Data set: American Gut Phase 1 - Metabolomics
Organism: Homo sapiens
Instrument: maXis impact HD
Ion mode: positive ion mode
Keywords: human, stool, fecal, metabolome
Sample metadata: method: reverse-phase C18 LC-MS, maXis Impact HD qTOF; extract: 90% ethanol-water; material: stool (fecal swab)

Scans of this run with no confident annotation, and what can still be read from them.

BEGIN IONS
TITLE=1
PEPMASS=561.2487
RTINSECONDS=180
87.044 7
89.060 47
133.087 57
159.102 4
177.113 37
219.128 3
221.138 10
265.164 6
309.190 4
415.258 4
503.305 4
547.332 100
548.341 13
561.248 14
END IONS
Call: Small ions: 89.060 C4H9O2+, 87.044 C4H7O2+. Possible markers: 89.060 (polyethylene glycol unit). Formula: undetermined. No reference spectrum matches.

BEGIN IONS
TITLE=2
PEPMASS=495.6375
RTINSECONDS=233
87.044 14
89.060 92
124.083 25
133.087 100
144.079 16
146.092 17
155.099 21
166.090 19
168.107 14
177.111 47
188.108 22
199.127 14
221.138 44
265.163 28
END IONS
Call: Small ions: 89.060 C4H9O2+, 87.044 C4H7O2+. Possible markers: 89.060 (polyethylene glycol unit). Formula: undetermined. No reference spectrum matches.

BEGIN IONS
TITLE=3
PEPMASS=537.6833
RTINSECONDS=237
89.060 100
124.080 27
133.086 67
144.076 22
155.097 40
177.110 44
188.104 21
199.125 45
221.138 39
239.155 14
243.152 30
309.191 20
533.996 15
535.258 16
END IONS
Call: Small ions: 144.076 C5H10N3O2+, 89.060 C4H9O2+. Possible markers: 89.060 (polyethylene glycol unit). Formula: undetermined. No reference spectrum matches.

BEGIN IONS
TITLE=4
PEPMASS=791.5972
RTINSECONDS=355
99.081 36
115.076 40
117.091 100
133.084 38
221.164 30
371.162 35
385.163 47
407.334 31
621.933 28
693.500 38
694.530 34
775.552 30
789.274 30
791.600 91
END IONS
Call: Small ions: 117.091 C6H13O2+, 115.076 C6H11O2+. Formula: undetermined. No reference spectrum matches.

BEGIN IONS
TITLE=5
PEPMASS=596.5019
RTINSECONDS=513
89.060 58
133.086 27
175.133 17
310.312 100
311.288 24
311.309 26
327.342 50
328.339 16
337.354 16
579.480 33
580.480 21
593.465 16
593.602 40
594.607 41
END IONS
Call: Small ions: 89.060 C4H9O2+. Possible markers: 89.060 (polyethylene glycol unit). Formula: undetermined. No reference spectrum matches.
